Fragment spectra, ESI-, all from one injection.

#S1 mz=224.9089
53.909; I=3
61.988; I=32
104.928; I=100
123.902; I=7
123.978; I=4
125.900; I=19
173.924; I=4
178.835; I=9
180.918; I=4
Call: Reads as inorganic or metal-containing ion.

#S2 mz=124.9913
69.957; I=17
79.957; I=80
94.981; I=68 CH3O3S-
106.981; I=11 C2H3O3S-
124.991; I=100 C2H5O4S- precursor
Call: Likely Isethionic acid, O=S(=O)(O)CCO (C2H6O4S, [M-H]-). Likely class: Organic sulfonic acids and derivatives.
Possible structures for C2H6O4S [M-H]- (probability): Isethionic acid, O=S(=O)(O)CCO 0.87; none of these 0.13

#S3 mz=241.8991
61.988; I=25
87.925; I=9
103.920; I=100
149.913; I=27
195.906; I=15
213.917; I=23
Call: Reads as inorganic or metal-containing ion.

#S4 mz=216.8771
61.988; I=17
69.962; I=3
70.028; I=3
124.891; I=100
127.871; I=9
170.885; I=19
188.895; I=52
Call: Reads as inorganic or metal-containing ion.

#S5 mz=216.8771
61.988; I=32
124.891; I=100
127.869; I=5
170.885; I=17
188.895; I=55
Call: Reads as inorganic or metal-containing ion.

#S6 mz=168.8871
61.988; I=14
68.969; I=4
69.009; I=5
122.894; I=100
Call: Reads as inorganic or metal-containing ion.

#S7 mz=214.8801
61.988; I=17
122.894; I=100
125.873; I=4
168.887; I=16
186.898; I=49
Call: Reads as inorganic or metal-containing ion.

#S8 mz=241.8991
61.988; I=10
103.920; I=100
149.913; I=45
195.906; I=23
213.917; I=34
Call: Reads as inorganic or metal-containing ion.

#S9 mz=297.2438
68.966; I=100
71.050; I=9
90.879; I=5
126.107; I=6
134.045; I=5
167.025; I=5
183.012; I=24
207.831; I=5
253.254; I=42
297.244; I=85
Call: Best ion formula, uncertain: C18H33O3-.

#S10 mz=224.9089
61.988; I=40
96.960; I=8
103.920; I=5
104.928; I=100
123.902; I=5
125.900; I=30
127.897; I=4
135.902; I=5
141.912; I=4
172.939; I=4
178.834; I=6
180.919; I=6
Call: Reads as inorganic or metal-containing ion.

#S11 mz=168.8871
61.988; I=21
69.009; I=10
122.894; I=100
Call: Reads as inorganic or metal-containing ion.

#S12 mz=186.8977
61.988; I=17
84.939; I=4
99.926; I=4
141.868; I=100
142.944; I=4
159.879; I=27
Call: Reads as inorganic or metal-containing ion.

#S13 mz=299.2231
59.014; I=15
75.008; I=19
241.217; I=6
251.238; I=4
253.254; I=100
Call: No formula scored well. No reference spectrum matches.

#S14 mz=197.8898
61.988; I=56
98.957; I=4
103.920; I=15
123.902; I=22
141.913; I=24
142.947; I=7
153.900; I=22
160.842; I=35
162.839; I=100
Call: Reads as inorganic or metal-containing ion.

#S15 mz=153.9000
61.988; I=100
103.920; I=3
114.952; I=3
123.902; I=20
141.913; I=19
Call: Reads as inorganic or metal-containing ion.

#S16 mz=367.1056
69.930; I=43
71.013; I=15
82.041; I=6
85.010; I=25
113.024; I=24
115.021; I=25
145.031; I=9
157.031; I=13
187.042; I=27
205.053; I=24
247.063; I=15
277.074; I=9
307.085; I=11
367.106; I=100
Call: Neutral losses: C2H4O2 to 307.085, C6H10O5 to 205.053, C6H12O6 to 187.042. No formula scored well. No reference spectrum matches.

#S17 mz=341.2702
75.009; I=100 C2H3O3-
102.949; I=5
143.076; I=3
146.939; I=4
216.214; I=3
234.759; I=3
283.264; I=20 C18H35O2-
Call: Likely FAHFA 18:0/2:0, CCCCCCCCCCCCCCCCCC(=O)OCC(=O)O or a close isomer (C20H38O4, [M-H]-).
Possible structures for C20H38O4 [M-H]- (probability): FAHFA 18:0/2:0, CCCCCCCCCCCCCCCCCC(=O)OCC(=O)O 0.38; none of these 0.62

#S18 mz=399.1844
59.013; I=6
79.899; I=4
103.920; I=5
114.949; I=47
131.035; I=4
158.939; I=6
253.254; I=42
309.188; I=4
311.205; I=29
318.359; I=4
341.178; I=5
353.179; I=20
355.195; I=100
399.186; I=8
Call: Neutral losses: CO2 to 355.195, CH2O2 to 353.179. No formula scored well. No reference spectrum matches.

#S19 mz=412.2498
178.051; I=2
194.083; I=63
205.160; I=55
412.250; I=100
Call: Ranked ion formulas (unconfirmed): C25H34NO4- (score 0.87, explains 66%). Top candidate: [M-H]- of C25H35NO4. Under C25H34NO4-: fragments: 205.160 C14H21O-, 194.083 C10H12NO3-. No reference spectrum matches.

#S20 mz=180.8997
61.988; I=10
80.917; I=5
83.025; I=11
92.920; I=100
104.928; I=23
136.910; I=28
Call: Reads as inorganic or metal-containing ion.

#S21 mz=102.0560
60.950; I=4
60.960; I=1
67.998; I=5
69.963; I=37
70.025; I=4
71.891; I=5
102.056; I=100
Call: Ion C4H8NO2-, likely [M-H]- of C4H9NO2; structure open.

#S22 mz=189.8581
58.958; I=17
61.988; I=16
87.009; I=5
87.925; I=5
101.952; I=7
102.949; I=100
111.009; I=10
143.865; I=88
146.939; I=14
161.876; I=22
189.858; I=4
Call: Reads as inorganic or metal-containing ion.

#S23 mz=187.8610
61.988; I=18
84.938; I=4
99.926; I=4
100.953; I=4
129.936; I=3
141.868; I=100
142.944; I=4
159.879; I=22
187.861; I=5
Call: Reads as inorganic or metal-containing ion.

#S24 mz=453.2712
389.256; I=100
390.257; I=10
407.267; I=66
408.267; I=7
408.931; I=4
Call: Neutral losses: CH2O2 + H2O to 389.256. Ranked ion formulas (unconfirmed): C22H37N4O6- (score 0.12, explains 55%). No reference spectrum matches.

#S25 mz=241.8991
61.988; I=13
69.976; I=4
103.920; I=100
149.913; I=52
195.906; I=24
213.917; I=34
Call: Reads as inorganic or metal-containing ion.
